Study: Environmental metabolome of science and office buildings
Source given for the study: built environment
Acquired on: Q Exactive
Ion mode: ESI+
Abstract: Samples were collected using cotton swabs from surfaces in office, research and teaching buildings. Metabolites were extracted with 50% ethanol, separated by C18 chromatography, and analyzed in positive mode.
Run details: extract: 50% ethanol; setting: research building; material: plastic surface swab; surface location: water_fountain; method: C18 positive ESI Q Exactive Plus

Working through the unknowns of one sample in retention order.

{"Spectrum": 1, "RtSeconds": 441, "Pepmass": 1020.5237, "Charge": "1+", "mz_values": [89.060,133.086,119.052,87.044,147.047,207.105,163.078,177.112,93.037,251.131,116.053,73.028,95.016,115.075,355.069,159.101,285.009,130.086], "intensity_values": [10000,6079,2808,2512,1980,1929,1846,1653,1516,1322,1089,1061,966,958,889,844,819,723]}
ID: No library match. No confident formula. Fragments with one fitting formula: 159.101 C8H15O3+, 133.086 C6H13O3+, 130.086 C6H12NO2+, 115.075 C6H11O2+, 89.060 C4H9O2+, 87.044 C4H7O2+, 73.028 C3H5O2+. Often a marker: 133.086 (polyethylene glycol unit), 89.060 (polyethylene glycol unit); isomers are possible.

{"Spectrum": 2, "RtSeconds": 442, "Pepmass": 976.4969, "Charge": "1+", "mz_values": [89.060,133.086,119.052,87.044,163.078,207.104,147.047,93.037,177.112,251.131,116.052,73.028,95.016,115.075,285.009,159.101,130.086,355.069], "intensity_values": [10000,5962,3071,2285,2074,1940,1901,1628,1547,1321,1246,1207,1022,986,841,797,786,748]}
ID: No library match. No confident formula. Fragments with one fitting formula: 159.101 C8H15O3+, 133.086 C6H13O3+, 130.086 C6H12NO2+, 115.075 C6H11O2+, 89.060 C4H9O2+, 87.044 C4H7O2+, 73.028 C3H5O2+. Often a marker: 133.086 (polyethylene glycol unit), 89.060 (polyethylene glycol unit); isomers are possible.

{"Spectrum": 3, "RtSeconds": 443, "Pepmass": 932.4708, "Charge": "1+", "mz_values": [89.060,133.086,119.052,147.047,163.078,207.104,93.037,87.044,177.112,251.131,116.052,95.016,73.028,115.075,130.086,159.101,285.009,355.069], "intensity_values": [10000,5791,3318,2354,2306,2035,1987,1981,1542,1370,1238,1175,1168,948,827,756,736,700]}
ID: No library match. No confident formula. Fragments with one fitting formula: 159.101 C8H15O3+, 133.086 C6H13O3+, 130.086 C6H12NO2+, 115.075 C6H11O2+, 89.060 C4H9O2+, 87.044 C4H7O2+, 73.028 C3H5O2+. Often a marker: 133.086 (polyethylene glycol unit), 89.060 (polyethylene glycol unit); isomers are possible.

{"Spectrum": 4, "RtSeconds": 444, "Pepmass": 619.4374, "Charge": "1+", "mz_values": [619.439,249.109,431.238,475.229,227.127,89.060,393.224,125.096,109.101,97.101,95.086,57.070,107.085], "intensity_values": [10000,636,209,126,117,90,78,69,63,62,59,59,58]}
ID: C31H64NaO10+; most likely C31H64O10 as [M+Na]+. No structure assigned. Likely class: Organooxygen compounds. Another ion of the same compound would help confirm this.
Peak formulas, by exact mass: m/z 619.439 C31H64NaO10+ precursor; m/z 227.127 C12H19O4+; m/z 125.096 C8H13O+; m/z 109.101 C8H13+; m/z 107.085 C8H11+; m/z 97.101 C7H13+; m/z 95.086 C7H11+; m/z 89.060 C4H9O2+; m/z 57.070 C4H9+

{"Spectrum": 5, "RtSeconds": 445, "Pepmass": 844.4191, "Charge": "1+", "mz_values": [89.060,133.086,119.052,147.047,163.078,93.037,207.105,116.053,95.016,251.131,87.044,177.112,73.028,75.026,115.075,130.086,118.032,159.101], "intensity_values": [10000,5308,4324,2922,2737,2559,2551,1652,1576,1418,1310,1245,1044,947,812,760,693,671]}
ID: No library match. No confident formula. Fragments with one fitting formula: 159.101 C8H15O3+, 133.086 C6H13O3+, 130.086 C6H12NO2+, 115.075 C6H11O2+, 89.060 C4H9O2+, 87.044 C4H7O2+, 73.028 C3H5O2+. Often a marker: 133.086 (polyethylene glycol unit), 89.060 (polyethylene glycol unit); isomers are possible.

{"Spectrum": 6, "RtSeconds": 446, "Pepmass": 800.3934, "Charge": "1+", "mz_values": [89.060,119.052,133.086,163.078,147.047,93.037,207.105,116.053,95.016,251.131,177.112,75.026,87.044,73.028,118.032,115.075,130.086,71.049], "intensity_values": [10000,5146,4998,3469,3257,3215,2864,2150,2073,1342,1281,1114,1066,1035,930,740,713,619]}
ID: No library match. No confident formula. Fragments with one fitting formula: 133.086 C6H13O3+, 130.086 C6H12NO2+, 115.075 C6H11O2+, 89.060 C4H9O2+, 87.044 C4H7O2+, 73.028 C3H5O2+, 71.049 C4H7O+. Often a marker: 133.086 (polyethylene glycol unit), 89.060 (polyethylene glycol unit); isomers are possible.

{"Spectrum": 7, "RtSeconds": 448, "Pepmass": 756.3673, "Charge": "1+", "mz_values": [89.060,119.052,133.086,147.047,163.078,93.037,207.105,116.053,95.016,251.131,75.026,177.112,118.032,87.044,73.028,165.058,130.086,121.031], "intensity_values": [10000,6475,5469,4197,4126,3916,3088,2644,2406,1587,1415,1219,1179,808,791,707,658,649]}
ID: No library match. No confident formula. Fragments with one fitting formula: 133.086 C6H13O3+, 130.086 C6H12NO2+, 89.060 C4H9O2+, 87.044 C4H7O2+, 73.028 C3H5O2+. Often a marker: 133.086 (polyethylene glycol unit), 89.060 (polyethylene glycol unit); isomers are possible.

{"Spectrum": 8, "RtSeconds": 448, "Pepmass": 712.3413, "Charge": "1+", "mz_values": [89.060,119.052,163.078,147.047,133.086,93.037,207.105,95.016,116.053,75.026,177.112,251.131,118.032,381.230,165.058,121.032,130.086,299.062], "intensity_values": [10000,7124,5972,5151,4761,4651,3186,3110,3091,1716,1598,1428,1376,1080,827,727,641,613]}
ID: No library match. No confident formula. Fragments with one fitting formula: 133.086 C6H13O3+, 130.086 C6H12NO2+, 89.060 C4H9O2+. Often a marker: 133.086 (polyethylene glycol unit), 89.060 (polyethylene glycol unit); isomers are possible.

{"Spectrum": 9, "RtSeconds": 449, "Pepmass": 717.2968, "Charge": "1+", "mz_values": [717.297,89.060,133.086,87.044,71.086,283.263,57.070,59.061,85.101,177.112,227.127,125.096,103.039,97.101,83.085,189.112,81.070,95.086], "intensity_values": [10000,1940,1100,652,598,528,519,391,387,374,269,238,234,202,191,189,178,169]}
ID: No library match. Candidate ion formulas, none certain: C33H49O17+, score 0.87. If right, neutral C33H48O17, [M+H]+. Assuming C33H49O17+: main product ions: 283.263 C18H35O2+, 227.127 C12H19O4+, 189.112 C9H17O4+, 177.112 C8H17O4+, 133.086 C6H13O3+, 125.096 C8H13O+, 103.039 C4H7O3+, 97.101 C7H13+, 95.086 C7H11+, 89.060 C4H9O2+, 87.044 C4H7O2+, 85.101 C6H13+, 83.085 C6H11+, 81.070 C6H9+, 71.086 C5H11+, 57.070 C4H9+.

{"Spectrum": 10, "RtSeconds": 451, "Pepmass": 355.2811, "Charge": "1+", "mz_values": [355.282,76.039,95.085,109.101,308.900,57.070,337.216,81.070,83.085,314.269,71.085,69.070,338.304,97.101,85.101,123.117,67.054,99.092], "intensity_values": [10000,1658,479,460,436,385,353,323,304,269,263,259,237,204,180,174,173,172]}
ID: Best ion formula, uncertain: C19H40NaO4+. This scan alone may not settle the call.

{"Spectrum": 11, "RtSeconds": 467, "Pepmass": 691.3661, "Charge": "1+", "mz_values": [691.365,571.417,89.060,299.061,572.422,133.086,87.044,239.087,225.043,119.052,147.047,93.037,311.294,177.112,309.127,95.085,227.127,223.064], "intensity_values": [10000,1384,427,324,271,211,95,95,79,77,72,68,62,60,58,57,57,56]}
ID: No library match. No confident formula. Fragments with one fitting formula: 133.086 C6H13O3+, 89.060 C4H9O2+, 87.044 C4H7O2+. Often a marker: 133.086 (polyethylene glycol unit), 89.060 (polyethylene glycol unit); isomers are possible.

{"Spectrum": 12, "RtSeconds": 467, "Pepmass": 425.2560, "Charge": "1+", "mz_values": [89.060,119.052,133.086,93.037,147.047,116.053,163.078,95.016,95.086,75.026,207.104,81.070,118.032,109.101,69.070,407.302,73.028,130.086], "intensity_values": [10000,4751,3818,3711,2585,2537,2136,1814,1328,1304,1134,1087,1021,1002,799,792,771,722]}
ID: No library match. Candidate ion formulas, none certain: C20H41O7S+, score 0.19. Fragments with one fitting formula: 133.086 C6H13O3+, 130.086 C6H12NO2+, 109.101 C8H13+, 95.086 C7H11+, 89.060 C4H9O2+, 81.070 C6H9+, 73.028 C3H5O2+, 69.070 C5H9+. Often a marker: 133.086 (polyethylene glycol unit), 89.060 (polyethylene glycol unit); isomers are possible.

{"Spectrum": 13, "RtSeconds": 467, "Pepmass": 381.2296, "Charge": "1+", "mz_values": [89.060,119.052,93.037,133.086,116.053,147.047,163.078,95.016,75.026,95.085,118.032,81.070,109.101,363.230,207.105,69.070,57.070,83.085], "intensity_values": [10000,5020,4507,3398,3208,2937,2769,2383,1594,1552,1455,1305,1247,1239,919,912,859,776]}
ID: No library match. Candidate ion formulas, none certain: C18H37O6S+, score 0.10. Fragments with one fitting formula: 133.086 C6H13O3+, 109.101 C8H13+, 95.085 C7H11+, 89.060 C4H9O2+, 83.085 C6H11+, 81.070 C6H9+, 69.070 C5H9+, 57.070 C4H9+. Often a marker: 133.086 (polyethylene glycol unit), 89.060 (polyethylene glycol unit); isomers are possible.

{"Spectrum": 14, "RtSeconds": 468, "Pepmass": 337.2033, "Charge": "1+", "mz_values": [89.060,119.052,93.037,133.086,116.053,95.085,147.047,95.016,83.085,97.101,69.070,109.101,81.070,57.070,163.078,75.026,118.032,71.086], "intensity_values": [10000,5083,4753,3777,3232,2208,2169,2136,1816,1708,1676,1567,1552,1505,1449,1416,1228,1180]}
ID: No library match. No confident formula. Fragments with one fitting formula: 133.086 C6H13O3+, 109.101 C8H13+, 97.101 C7H13+, 95.085 C7H11+, 89.060 C4H9O2+, 83.085 C6H11+, 81.070 C6H9+, 71.086 C5H11+, 69.070 C5H9+, 57.070 C4H9+. Often a marker: 133.086 (polyethylene glycol unit), 89.060 (polyethylene glycol unit); isomers are possible.

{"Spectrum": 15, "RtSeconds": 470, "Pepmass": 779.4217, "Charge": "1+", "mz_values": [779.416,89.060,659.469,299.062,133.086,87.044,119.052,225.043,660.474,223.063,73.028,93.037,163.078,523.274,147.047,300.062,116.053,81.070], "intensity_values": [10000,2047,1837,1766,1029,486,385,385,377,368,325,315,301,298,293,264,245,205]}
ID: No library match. No confident formula. Fragments with one fitting formula: 133.086 C6H13O3+, 89.060 C4H9O2+, 87.044 C4H7O2+, 81.070 C6H9+, 73.028 C3H5O2+. Often a marker: 133.086 (polyethylene glycol unit), 89.060 (polyethylene glycol unit); isomers are possible.

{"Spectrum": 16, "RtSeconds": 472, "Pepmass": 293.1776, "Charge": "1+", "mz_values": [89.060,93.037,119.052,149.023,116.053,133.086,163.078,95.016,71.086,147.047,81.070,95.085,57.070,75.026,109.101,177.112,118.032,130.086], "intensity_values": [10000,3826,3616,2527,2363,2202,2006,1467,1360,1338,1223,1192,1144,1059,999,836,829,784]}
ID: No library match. Candidate ion formulas, none certain: C14H29O4S+, score 0.61. If right, neutral C14H28O4S, [M+H]+. Assuming C14H29O4S+: peaks explained: 163.078 C7H15O2S+, 147.047 C6H11O2S+, 119.052 C5H11OS+, 109.101 C8H13+, 95.085 C7H11+, 95.016 C2H7O2S+, 93.037 C3H9OS+, 81.070 C6H9+, 75.026 C3H7S+, 71.086 C5H11+, 57.070 C4H9+.

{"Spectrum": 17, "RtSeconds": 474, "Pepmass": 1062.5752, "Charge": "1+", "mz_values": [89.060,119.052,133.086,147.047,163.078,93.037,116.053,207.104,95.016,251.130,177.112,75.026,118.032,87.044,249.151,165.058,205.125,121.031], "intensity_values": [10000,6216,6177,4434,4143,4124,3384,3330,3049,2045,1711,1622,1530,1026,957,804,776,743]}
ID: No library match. No confident formula. Fragments with one fitting formula: 133.086 C6H13O3+, 89.060 C4H9O2+, 87.044 C4H7O2+. Often a marker: 133.086 (polyethylene glycol unit), 89.060 (polyethylene glycol unit); isomers are possible.

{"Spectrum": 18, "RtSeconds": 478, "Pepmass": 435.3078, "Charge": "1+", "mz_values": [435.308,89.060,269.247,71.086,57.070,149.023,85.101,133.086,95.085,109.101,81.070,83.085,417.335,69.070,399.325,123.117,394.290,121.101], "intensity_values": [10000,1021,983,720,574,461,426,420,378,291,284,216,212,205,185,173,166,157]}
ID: Best ion formula, uncertain: C24H44NaO5+.
Peak formulas, by exact mass: m/z 435.308 C24H44NaO5+ precursor; m/z 269.247 C17H33O2+; m/z 123.117 C9H15+; m/z 121.101 C9H13+; m/z 109.101 C8H13+; m/z 95.085 C7H11+; m/z 85.101 C6H13+; m/z 83.085 C6H11+; m/z 81.070 C6H9+; m/z 71.086 C5H11+; m/z 69.070 C5H9+; m/z 57.070 C4H9+

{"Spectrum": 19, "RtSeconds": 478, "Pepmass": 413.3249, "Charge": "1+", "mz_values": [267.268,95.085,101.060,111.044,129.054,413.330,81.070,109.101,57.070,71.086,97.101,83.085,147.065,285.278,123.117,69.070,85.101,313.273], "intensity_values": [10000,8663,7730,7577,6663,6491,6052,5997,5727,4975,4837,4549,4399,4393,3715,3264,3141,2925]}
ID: Best ion formula, uncertain: C24H45O5+. Another ion of the same compound would help confirm this.
Peak formulas, by exact mass: m/z 413.330 C24H45O5+ precursor; m/z 313.273 C19H37O3+; m/z 285.278 C18H37O2+; m/z 267.268 C18H35O+; m/z 147.065 C6H11O4+; m/z 129.054 C6H9O3+; m/z 123.117 C9H15+; m/z 111.044 C6H7O2+; m/z 109.101 C8H13+; m/z 101.060 C5H9O2+; m/z 97.101 C7H13+; m/z 95.085 C7H11+; m/z 85.101 C6H13+; m/z 83.085 C6H11+; m/z 81.070 C6H9+; m/z 71.086 C5H11+; m/z 69.070 C5H9+; m/z 57.070 C4H9+

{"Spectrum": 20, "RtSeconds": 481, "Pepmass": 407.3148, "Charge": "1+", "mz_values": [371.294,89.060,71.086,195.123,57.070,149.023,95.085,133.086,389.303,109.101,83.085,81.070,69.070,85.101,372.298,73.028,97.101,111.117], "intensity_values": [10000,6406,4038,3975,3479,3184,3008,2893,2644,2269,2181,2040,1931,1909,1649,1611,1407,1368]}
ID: C25H43O4+; most likely C25H42O4 as [M+H]+. No structure assigned.
Peak formulas, by exact mass: m/z 389.303 C25H41O3+; m/z 371.294 C25H39O2+; m/z 149.023 C8H5O3+; m/z 111.117 C8H15+; m/z 109.101 C8H13+; m/z 97.101 C7H13+; m/z 95.085 C7H11+; m/z 85.101 C6H13+; m/z 83.085 C6H11+; m/z 81.070 C6H9+; m/z 73.028 C3H5O2+; m/z 71.086 C5H11+; m/z 69.070 C5H9+; m/z 57.070 C4H9+

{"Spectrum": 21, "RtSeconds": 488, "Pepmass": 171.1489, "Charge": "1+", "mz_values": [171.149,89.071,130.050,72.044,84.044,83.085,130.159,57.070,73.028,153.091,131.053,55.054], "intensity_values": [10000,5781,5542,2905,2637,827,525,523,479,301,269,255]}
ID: [M+H]+ of C9H18N2O; a weak lead is 3-Cyclohexyl-1,1-dimethylurea, CN(C)C(=O)NC1CCCCC1 or something close to it.
Possible structures for C9H18N2O [M+H]+ (probability): 3-Cyclohexyl-1,1-dimethylurea, CN(C)C(=O)NC1CCCCC1 (0.26); not listed (0.74)
Peak formulas, by exact mass: m/z 171.149 C9H19N2O+ precursor; m/z 89.071 C3H9N2O+; m/z 84.044 C4H6NO+; m/z 83.085 C6H11+; m/z 72.044 C3H6NO+; m/z 57.070 C4H9+; m/z 55.054 C4H7+

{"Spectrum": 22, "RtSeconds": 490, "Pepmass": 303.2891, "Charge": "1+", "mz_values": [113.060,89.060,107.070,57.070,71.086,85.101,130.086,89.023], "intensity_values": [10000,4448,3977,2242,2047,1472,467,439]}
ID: C18H39O3+; most likely C18H38O3 as [M+H]+. No structure assigned.
Possible structures for C18H38O3 [M+H]+ (probability): 2-(2-tetradecoxyethoxy)ethanol, CCCCCCCCCCCCCCOCCOCCO (0.48); not listed (0.52)
Peak formulas, by exact mass: m/z 107.070 C4H11O3+; m/z 85.101 C6H13+; m/z 71.086 C5H11+; m/z 57.070 C4H9+

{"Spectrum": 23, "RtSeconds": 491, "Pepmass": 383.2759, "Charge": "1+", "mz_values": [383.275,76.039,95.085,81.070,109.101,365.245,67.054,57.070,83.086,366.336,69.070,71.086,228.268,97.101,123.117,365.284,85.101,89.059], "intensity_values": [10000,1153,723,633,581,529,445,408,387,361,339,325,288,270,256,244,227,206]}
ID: C20H40NaO5+; most likely C20H40O5 as [M+Na]+. No structure assigned. Another ion of the same compound would help confirm this.
Peak formulas, by exact mass: m/z 383.275 C20H40NaO5+ precursor; m/z 123.117 C9H15+; m/z 109.101 C8H13+; m/z 97.101 C7H13+; m/z 95.085 C7H11+; m/z 85.101 C6H13+; m/z 83.086 C6H11+; m/z 81.070 C6H9+; m/z 71.086 C5H11+; m/z 69.070 C5H9+; m/z 67.054 C5H7+; m/z 57.070 C4H9+

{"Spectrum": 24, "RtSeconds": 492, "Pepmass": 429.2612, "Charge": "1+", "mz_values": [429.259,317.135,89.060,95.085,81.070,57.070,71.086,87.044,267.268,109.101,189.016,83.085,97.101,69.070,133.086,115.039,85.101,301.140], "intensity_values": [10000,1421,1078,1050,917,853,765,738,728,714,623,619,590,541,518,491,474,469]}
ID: Best ion formula, uncertain: C24H38NaO5+.
Peak formulas, by exact mass: m/z 429.259 C24H38NaO5+ precursor; m/z 317.135 C16H22NaO5+; m/z 301.140 C16H22NaO4+; m/z 267.268 C18H35O+; m/z 189.016 C8H6NaO4+; m/z 115.039 C5H7O3+; m/z 109.101 C8H13+; m/z 97.101 C7H13+; m/z 95.085 C7H11+; m/z 87.044 C4H7O2+; m/z 85.101 C6H13+; m/z 83.085 C6H11+; m/z 81.070 C6H9+; m/z 71.086 C5H11+; m/z 69.070 C5H9+; m/z 57.070 C4H9+

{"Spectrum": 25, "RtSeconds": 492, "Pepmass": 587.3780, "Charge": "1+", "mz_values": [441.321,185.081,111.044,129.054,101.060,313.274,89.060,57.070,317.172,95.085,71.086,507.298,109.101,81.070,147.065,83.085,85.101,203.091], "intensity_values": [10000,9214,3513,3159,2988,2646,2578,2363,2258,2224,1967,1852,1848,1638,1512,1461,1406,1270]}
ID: Best ion formula, uncertain: C31H55O10+.
Peak formulas, by exact mass: m/z 441.321 C25H45O6+; m/z 313.274 C19H37O3+; m/z 203.091 C9H15O5+; m/z 185.081 C9H13O4+; m/z 147.065 C6H11O4+; m/z 129.054 C6H9O3+; m/z 111.044 C6H7O2+; m/z 109.101 C8H13+; m/z 101.060 C5H9O2+; m/z 95.085 C7H11+; m/z 89.060 C4H9O2+; m/z 85.101 C6H13+; m/z 83.085 C6H11+; m/z 81.070 C6H9+; m/z 71.086 C5H11+; m/z 57.070 C4H9+
